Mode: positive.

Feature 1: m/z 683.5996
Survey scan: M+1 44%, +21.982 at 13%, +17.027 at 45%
peak 143.0156 100.0 C6H7O2S+
peak 203.0731 66.7 C9H15O3S+
peak 413.3076 53.9 C24H45O3S+
peak 161.0262 27.4 C6H9O3S+
peak 115.0207 18.5 C5H7OS+
peak 683.5964 6.4 precursor
peak 131.0519 3.1
Annotation: [M+H]+ of C42H82O4S; a weak lead is octadecyl 3-(3-octadecoxy-3-oxopropyl)sulfanylpropanoate, CCCCCCCCCCCCCCCCCCOC(=O)CCSCCC(=O)OCCCCCCCCCCCCCCCCCC or something close to it. Estimated probability 0.60. RT 26.6 min. CE 25.
Ranked candidates for C42H82O4S [M+H]+: 60% octadecyl 3-(3-octadecoxy-3-oxopropyl)sulfanylpropanoate, CCCCCCCCCCCCCCCCCCOC(=O)CCSCCC(=O)OCCCCCCCCCCCCCCCCCC; 40% not listed

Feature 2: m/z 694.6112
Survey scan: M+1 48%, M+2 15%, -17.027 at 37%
peak 153.0905 100.0 C9H13O2+
peak 677.5862 87.5
peak 457.3676 64.3
peak 692.6012 57.0
peak 219.1377 54.2 C14H19O2+
peak 191.1790 50.3 C14H23+
peak 265.2513 47.6 C18H33O+
peak 149.1319 43.4 C11H17+
peak 417.3328 39.1
peak 205.1220 38.2 C13H17O2+
Annotation: C46H80NO3+; most likely C46H76O3 as [M+NH4]+. No structure assigned. Class: Prenol lipids. Estimated probability 0.89. RT 26.7 min. CE 25.
Ranked candidates for C46H76O3 [M+NH4]+: 11% CCCCCCCCCCCCCCCCCC(=O)Oc1cc2c(c(C)c1C)OC(C)(CCC=C(C)CCC=C(C)CCC=C(C)C)CC2 (in silico); 89% not listed

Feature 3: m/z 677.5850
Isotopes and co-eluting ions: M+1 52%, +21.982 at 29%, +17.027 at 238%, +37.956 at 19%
peak 677.5854 100.0 precursor
peak 153.0906 31.9 C9H13O2+
peak 149.1320 14.4 C11H17+
peak 163.1477 14.2 C12H19+
peak 135.0800 9.8 C9H11O+
peak 265.2520 8.5 C18H33O+
peak 191.1790 8.3 C14H23+
peak 205.1948 8.3 C15H25+
peak 457.3655 8.1 C30H49O3+
peak 247.2415 7.7 C18H31+
Annotation: Tentative composition C46H77O3+. Estimated probability 0.71. RT 26.4 min. CE 25.
Ranked candidates for C46H76O3 [M+H]+: 14% CCCCCCCCCCCCCCCCCC(=O)Oc1cc2c(c(C)c1C)OC(C)(CCC=C(C)CCC=C(C)CCC=C(C)C)CC2 (in silico); 4% CC(C)=CCCC(C)=CCCC(C)=CCCC(=O)Oc1c(C)c(C)c2c(c1C)CCC(C)(CCCC(C)CCCC(C)CCCC(C)C)O2; 82% not listed

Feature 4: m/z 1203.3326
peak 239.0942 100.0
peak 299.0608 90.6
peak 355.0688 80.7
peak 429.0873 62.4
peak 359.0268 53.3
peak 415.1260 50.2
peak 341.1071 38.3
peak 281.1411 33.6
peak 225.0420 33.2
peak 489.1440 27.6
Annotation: Reads as siloxane background ion. Estimated probability 0.95. RT 25.6 min. CE 25.

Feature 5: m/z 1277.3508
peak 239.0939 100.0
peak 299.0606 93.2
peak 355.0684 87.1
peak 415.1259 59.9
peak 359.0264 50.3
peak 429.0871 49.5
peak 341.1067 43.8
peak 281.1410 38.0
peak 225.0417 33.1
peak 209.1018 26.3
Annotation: Reads as siloxane background ion. Estimated probability 0.95. RT 26.1 min. CE 25.

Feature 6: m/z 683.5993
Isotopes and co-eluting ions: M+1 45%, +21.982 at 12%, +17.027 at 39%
peak 143.0158 100.0 C6H7O2S+
peak 413.3082 58.3
peak 203.0734 51.3 C9H15O3S+
peak 161.0263 24.3 C6H9O3S+
peak 115.0209 19.0 C5H7OS+
peak 683.5989 8.3 precursor
peak 131.0521 3.5
peak 107.0157 3.1
Annotation: [M+H]+ of C42H82O4S; a weak lead is octadecyl 3-(3-octadecoxy-3-oxopropyl)sulfanylpropanoate, CCCCCCCCCCCCCCCCCCOC(=O)CCSCCC(=O)OCCCCCCCCCCCCCCCCCC or something close to it. Estimated probability 0.60. RT 26.3 min. CE 25.
Ranked candidates for C42H82O4S [M+H]+: 60% octadecyl 3-(3-octadecoxy-3-oxopropyl)sulfanylpropanoate, CCCCCCCCCCCCCCCCCCOC(=O)CCSCCC(=O)OCCCCCCCCCCCCCCCCCC; 40% not listed

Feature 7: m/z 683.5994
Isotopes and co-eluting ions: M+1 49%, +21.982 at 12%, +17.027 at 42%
peak 143.0157 100.0 C6H7O2S+
peak 203.0733 57.7 C9H15O3S+
peak 413.3080 48.2
peak 161.0262 23.5 C6H9O3S+
peak 115.0208 20.9 C5H7OS+
peak 683.6020 6.8 precursor
Annotation: [M+H]+ of C42H82O4S; a weak lead is octadecyl 3-(3-octadecoxy-3-oxopropyl)sulfanylpropanoate, CCCCCCCCCCCCCCCCCCOC(=O)CCSCCC(=O)OCCCCCCCCCCCCCCCCCC or something close to it. Estimated probability 0.60. RT 26.2 min. CE 25.
Ranked candidates for C42H82O4S [M+H]+: 60% octadecyl 3-(3-octadecoxy-3-oxopropyl)sulfanylpropanoate, CCCCCCCCCCCCCCCCCCOC(=O)CCSCCC(=O)OCCCCCCCCCCCCCCCCCC; 40% not listed

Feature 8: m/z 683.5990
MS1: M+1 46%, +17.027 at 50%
peak 143.0157 100.0 C6H7O2S+
peak 203.0732 39.7 C9H15O3S+
peak 413.3082 32.7
peak 161.0265 17.9 C6H9O3S+
peak 115.0208 17.0 C5H7OS+
peak 131.0530 4.4
peak 107.0160 4.1 C3H7O2S+
peak 683.6034 3.2 precursor
Annotation: [M+H]+ of C42H82O4S; a weak lead is octadecyl 3-(3-octadecoxy-3-oxopropyl)sulfanylpropanoate, CCCCCCCCCCCCCCCCCCOC(=O)CCSCCC(=O)OCCCCCCCCCCCCCCCCCC or something close to it. Estimated probability 0.60. RT 27.6 min. CE 25.
Ranked candidates for C42H82O4S [M+H]+: 60% octadecyl 3-(3-octadecoxy-3-oxopropyl)sulfanylpropanoate, CCCCCCCCCCCCCCCCCCOC(=O)CCSCCC(=O)OCCCCCCCCCCCCCCCCCC; 40% not listed

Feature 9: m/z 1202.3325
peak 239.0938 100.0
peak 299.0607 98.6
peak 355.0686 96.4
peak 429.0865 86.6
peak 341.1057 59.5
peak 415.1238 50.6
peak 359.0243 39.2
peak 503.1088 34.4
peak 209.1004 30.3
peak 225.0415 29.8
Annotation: Reads as siloxane background ion. Estimated probability 0.95. RT 25.7 min. CE 25.

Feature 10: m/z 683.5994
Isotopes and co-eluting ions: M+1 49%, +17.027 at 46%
peak 143.0155 100.0 C6H7O2S+
peak 203.0730 44.0 C9H15O3S+
peak 413.3073 38.0 C24H45O3S+
peak 161.0261 23.6 C6H9O3S+
peak 115.0206 17.8 C5H7OS+
peak 131.0519 5.0 C6H11OS+
peak 167.0727 4.3 C6H15O3S+
peak 107.0150 3.4
peak 683.5981 3.2 precursor
Annotation: [M+H]+ of C42H82O4S; a weak lead is octadecyl 3-(3-octadecoxy-3-oxopropyl)sulfanylpropanoate, CCCCCCCCCCCCCCCCCCOC(=O)CCSCCC(=O)OCCCCCCCCCCCCCCCCCC or something close to it. Estimated probability 0.60. RT 27.3 min. CE 25.
Ranked candidates for C42H82O4S [M+H]+: 60% octadecyl 3-(3-octadecoxy-3-oxopropyl)sulfanylpropanoate, CCCCCCCCCCCCCCCCCCOC(=O)CCSCCC(=O)OCCCCCCCCCCCCCCCCCC; 40% not listed

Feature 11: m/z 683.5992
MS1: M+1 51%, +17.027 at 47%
peak 143.0156 100.0 C6H7O2S+
peak 203.0731 62.5 C9H15O3S+
peak 413.3075 46.1 C24H45O3S+
peak 161.0262 22.2 C6H9O3S+
peak 115.0208 19.3 C5H7OS+
peak 683.5958 6.5 precursor
Annotation: [M+H]+ of C42H82O4S; a weak lead is octadecyl 3-(3-octadecoxy-3-oxopropyl)sulfanylpropanoate, CCCCCCCCCCCCCCCCCCOC(=O)CCSCCC(=O)OCCCCCCCCCCCCCCCCCC or something close to it. Estimated probability 0.59. RT 27.7 min. CE 25.
Ranked candidates for C42H82O4S [M+H]+: 59% octadecyl 3-(3-octadecoxy-3-oxopropyl)sulfanylpropanoate, CCCCCCCCCCCCCCCCCCOC(=O)CCSCCC(=O)OCCCCCCCCCCCCCCCCCC; 41% not listed

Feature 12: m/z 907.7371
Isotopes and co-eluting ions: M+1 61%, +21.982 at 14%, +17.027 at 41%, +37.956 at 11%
peak 291.2307 100.0 C19H31O2+
peak 627.4959 73.3 C40H67O5+
peak 599.5001 68.5 C39H67O4+
peak 907.7346 38.9 precursor
peak 347.2570 22.0 C22H35O3+
peak 628.4998 11.3
peak 263.2370 7.5
peak 600.5060 6.8
peak 629.5100 6.7 C40H69O5+
peak 625.4800 5.8 C40H65O5+
Annotation: Tentative composition C58H99O7+. Estimated probability 0.51. RT 26.2 min. CE 25.

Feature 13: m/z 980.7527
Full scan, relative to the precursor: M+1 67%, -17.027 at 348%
peak 291.2307 100.0 C19H31O2+
peak 655.4911 37.3 C41H67O6+
peak 963.7212 35.0 C60H99O9+ (loss of NH3)
peak 347.2589 13.8 C25H33N+•
peak 525.4858 7.3
peak 190.9794 6.7
peak 507.3935 6.6
peak 325.7343 6.5
peak 314.1477 6.5
peak 715.9354 6.4
Annotation: Tentative composition C60H102NO9+. Estimated probability 0.53. RT 25.3 min. CE 25.
Ranked candidates for C60H98O9 [M+NH4]+: 21% CCCCCc1cc(C)c(CCCCCCCCC(=O)OCC(COC(=O)CCCCCCCCc2oc(CCCCC)cc2C)OC(=O)CCCCCCCCc2oc(CCCCC)cc2C)o1 (in silico); 79% not listed

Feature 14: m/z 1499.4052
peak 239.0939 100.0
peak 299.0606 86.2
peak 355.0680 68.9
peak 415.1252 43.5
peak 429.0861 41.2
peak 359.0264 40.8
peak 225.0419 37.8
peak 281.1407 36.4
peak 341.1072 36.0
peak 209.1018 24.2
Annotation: Reads as siloxane background ion. Estimated probability 0.95. RT 27.2 min. CE 25.

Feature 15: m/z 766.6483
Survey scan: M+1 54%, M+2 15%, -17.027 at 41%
peak 151.0747 100.0 C9H11O2+
peak 149.1319 40.8 C11H17+
peak 109.1006 36.9 C8H13+
peak 121.1001 30.5 C9H13+
peak 163.1488 24.6
peak 177.1635 24.2 C13H21+
peak 123.1167 23.8 C9H15+
peak 137.1324 17.4 C10H17+
peak 161.1317 15.4 C12H17+
peak 189.1640 15.2
Annotation: Tentative composition C53H84NO2+. Estimated probability 0.60. RT 26.1 min. CE 25.
Ranked candidates for C53H80O2 [M+NH4]+: 16% Plastoquinone, CC(C)=CCCC(C)=CCCC(C)=CCCC(C)=CCCC(C)=CCCC(C)=CCCC(C)=CCCC(C)=CCCC(C)=CCC1=CC(=O)C(C)=C(C)C1=O; 84% not listed

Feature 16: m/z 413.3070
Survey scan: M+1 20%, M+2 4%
peak 143.0156 100.0 C6H7O2S+
peak 115.0207 22.0 C5H7OS+
peak 203.0733 20.8 C9H15O3S+
peak 413.3074 15.1 precursor
peak 161.0268 11.9 C6H9O3S+
peak 246.8615 4.8
peak 365.1806 4.7
peak 153.0258 4.2
peak 147.0973 3.7
peak 155.1742 3.7
Annotation: Tentative composition C24H45O3S+. Possibly formed in the source. Estimated probability 0.76. RT 27.9 min. CE 25.

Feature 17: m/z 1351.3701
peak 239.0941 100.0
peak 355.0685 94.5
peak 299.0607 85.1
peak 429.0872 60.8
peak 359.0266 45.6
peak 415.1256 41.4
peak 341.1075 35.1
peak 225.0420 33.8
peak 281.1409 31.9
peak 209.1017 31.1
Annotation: Reads as siloxane background ion. Estimated probability 0.95. RT 26.5 min. CE 25.

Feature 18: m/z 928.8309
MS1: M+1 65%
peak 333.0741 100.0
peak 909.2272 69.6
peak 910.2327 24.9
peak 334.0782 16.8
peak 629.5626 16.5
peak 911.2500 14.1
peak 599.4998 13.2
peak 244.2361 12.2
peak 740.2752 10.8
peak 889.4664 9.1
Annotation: Composition C59H110NO6+; not identified further. A better scan would help confirm this. RT 27.6 min. CE 25.

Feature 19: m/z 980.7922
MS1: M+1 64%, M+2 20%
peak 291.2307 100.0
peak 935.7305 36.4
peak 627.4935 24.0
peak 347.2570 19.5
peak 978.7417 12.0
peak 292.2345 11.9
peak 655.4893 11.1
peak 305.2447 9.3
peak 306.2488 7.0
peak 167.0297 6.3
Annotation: Mass differences fit C2H7N to 935.7305. Formula: undetermined. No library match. RT 25.9 min. CE 25.

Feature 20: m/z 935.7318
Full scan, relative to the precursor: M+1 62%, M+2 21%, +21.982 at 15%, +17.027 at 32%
peak 291.2308 100.0 C19H31O2+
peak 627.4955 34.4 C40H67O5+
peak 347.2567 17.9 C22H35O3+
peak 935.7283 17.3 precursor
peak 655.4893 12.5 C41H67O6+
peak 292.2343 10.3
peak 628.4986 7.7
Annotation: Tentative composition C59H99O8+. Estimated probability 0.50. RT 25.8 min. CE 25.

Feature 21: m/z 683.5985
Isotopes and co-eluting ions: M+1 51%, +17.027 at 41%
peak 143.0157 100.0 C6H7O2S+
peak 203.0732 61.6 C9H15O3S+
peak 413.3077 51.0
peak 161.0264 27.5 C6H9O3S+
peak 115.0208 21.0 C5H7OS+
peak 683.5997 6.3 precursor
peak 414.3113 3.9
peak 131.0529 3.4
Annotation: [M+H]+ of C42H82O4S; a weak lead is octadecyl 3-(3-octadecoxy-3-oxopropyl)sulfanylpropanoate, CCCCCCCCCCCCCCCCCCOC(=O)CCSCCC(=O)OCCCCCCCCCCCCCCCCCC or something close to it. Estimated probability 0.60. RT 27.3 min. CE 25.
Ranked candidates for C42H82O4S [M+H]+: 60% octadecyl 3-(3-octadecoxy-3-oxopropyl)sulfanylpropanoate, CCCCCCCCCCCCCCCCCCOC(=O)CCSCCC(=O)OCCCCCCCCCCCCCCCCCC; 40% not listed

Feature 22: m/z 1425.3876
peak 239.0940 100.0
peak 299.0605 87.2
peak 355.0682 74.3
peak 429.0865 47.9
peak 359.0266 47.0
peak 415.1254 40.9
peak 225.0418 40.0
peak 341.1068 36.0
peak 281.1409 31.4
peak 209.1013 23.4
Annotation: Reads as siloxane background ion. Estimated probability 0.95. RT 26.8 min. CE 25.

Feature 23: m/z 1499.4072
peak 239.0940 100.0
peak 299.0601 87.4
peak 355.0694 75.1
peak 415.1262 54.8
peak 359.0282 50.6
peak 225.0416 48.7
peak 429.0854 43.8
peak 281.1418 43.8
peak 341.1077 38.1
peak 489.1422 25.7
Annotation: Reads as siloxane background ion. Estimated probability 0.95. RT 27.3 min. CE 25.

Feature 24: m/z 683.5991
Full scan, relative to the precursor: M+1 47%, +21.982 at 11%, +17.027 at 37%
peak 143.0156 100.0 C6H7O2S+
peak 413.3077 39.1
peak 203.0731 37.8 C9H15O3S+
peak 161.0261 21.0 C6H9O3S+
peak 115.0208 16.6 C5H7OS+
peak 131.0520 5.4 C6H11OS+
peak 683.5996 3.9 precursor
peak 167.0730 3.2
peak 107.0155 3.1
Annotation: [M+H]+ of C42H82O4S; a weak lead is octadecyl 3-(3-octadecoxy-3-oxopropyl)sulfanylpropanoate, CCCCCCCCCCCCCCCCCCOC(=O)CCSCCC(=O)OCCCCCCCCCCCCCCCCCC or something close to it. Estimated probability 0.60. RT 26.7 min. CE 25.
Ranked candidates for C42H82O4S [M+H]+: 60% octadecyl 3-(3-octadecoxy-3-oxopropyl)sulfanylpropanoate, CCCCCCCCCCCCCCCCCCOC(=O)CCSCCC(=O)OCCCCCCCCCCCCCCCCCC; 40% not listed

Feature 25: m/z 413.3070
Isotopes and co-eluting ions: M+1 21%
peak 143.0156 100.0 C6H7O2S+
peak 203.0731 75.3 C9H15O3S+
peak 115.0208 25.8 C5H7OS+
peak 413.3081 24.6 precursor
peak 161.0263 23.1 C6H9O3S+
peak 249.1581 7.6
peak 396.1754 6.6
peak 217.8793 6.0
peak 181.0320 5.4
peak 185.2139 5.3
Annotation: Tentative composition C24H45O3S+. Possibly formed in the source. Estimated probability 0.75. RT 27.8 min. CE 25.

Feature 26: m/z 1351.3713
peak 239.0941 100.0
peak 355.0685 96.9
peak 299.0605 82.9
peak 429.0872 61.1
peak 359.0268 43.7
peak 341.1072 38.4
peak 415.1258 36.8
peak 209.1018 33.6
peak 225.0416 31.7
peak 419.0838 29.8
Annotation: Reads as siloxane background ion. Estimated probability 0.95. RT 26.6 min. CE 25.

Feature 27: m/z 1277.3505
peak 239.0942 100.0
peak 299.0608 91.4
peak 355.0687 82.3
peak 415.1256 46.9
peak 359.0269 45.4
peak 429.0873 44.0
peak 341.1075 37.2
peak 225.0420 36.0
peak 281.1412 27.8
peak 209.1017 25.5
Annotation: Reads as siloxane background ion. Estimated probability 0.95. RT 26.0 min. CE 25.

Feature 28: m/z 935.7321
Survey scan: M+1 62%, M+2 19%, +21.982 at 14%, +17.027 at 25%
peak 291.2309 100.0 C19H31O2+
peak 627.4958 33.1 C40H67O5+
peak 935.7303 20.9 precursor
peak 347.2567 18.3 C22H35O3+
peak 655.4904 14.1 C41H67O6+
peak 292.2344 8.0
peak 628.4978 7.5
Annotation: Tentative composition C59H99O8+. Estimated probability 0.50. RT 25.8 min. CE 25.

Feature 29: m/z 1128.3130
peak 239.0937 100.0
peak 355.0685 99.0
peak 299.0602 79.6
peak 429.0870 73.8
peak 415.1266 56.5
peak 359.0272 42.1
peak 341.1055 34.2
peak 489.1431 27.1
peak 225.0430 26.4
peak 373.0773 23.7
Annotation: Reads as siloxane background ion. Estimated probability 0.95. RT 25.2 min. CE 25.

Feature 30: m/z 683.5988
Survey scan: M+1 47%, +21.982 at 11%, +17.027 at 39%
peak 143.0158 100.0 C6H7O2S+
peak 203.0733 42.0 C9H15O3S+
peak 413.3079 36.3
peak 161.0263 19.7 C6H9O3S+
peak 115.0208 17.7 C5H7OS+
peak 131.0522 6.0 C6H11OS+
peak 683.6019 4.9 precursor
peak 107.0157 3.7
Annotation: [M+H]+ of C42H82O4S; a weak lead is octadecyl 3-(3-octadecoxy-3-oxopropyl)sulfanylpropanoate, CCCCCCCCCCCCCCCCCCOC(=O)CCSCCC(=O)OCCCCCCCCCCCCCCCCCC or something close to it. Estimated probability 0.60. RT 26.6 min. CE 25.
Ranked candidates for C42H82O4S [M+H]+: 60% octadecyl 3-(3-octadecoxy-3-oxopropyl)sulfanylpropanoate, CCCCCCCCCCCCCCCCCCOC(=O)CCSCCC(=O)OCCCCCCCCCCCCCCCCCC; 40% not listed

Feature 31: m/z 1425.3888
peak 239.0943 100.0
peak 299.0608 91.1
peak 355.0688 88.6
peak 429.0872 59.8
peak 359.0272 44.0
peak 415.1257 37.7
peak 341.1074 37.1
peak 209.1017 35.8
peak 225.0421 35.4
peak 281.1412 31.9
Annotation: Reads as siloxane background ion. Estimated probability 0.95. RT 26.9 min. CE 25.

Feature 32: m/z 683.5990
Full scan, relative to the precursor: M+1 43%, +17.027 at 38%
peak 143.0156 100.0 C6H7O2S+
peak 203.0730 61.4 C9H15O3S+
peak 413.3076 51.2 C24H45O3S+
peak 161.0262 24.0 C6H9O3S+
peak 115.0209 16.0 C5H7OS+
peak 131.0516 4.8 C6H11OS+
peak 683.6008 4.7 precursor
peak 204.0768 3.8
peak 414.3150 3.2
Annotation: [M+H]+ of C42H82O4S; a weak lead is octadecyl 3-(3-octadecoxy-3-oxopropyl)sulfanylpropanoate, CCCCCCCCCCCCCCCCCCOC(=O)CCSCCC(=O)OCCCCCCCCCCCCCCCCCC or something close to it. Estimated probability 0.60. RT 28.0 min. CE 25.
Ranked candidates for C42H82O4S [M+H]+: 60% octadecyl 3-(3-octadecoxy-3-oxopropyl)sulfanylpropanoate, CCCCCCCCCCCCCCCCCCOC(=O)CCSCCC(=O)OCCCCCCCCCCCCCCCCCC; 40% not listed

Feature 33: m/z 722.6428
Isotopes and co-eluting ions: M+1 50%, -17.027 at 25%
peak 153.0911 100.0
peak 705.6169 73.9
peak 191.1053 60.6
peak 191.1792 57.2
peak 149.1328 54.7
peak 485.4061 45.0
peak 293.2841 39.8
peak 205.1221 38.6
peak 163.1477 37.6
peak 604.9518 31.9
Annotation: Composition C48H84NO3+; not identified further. A better scan would help confirm this. RT 27.4 min. CE 25.

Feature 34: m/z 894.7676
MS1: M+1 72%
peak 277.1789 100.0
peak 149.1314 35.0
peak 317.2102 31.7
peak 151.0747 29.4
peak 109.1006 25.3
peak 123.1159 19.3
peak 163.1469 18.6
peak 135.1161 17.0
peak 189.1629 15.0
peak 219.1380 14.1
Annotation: Formula: undetermined. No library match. RT 27.8 min. CE 25.

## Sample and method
Sample origin: Hevea confusa
Mass spectrometer: Thermo LTQ XL
Run details: method: positive mode, reversed phase C18; material: latex; chromatography: Reversed phase; CERI L-column3 C18 Metal-Free column (100 x 2mm, 2µm); species: H. confusa; sample source: Latex
Project: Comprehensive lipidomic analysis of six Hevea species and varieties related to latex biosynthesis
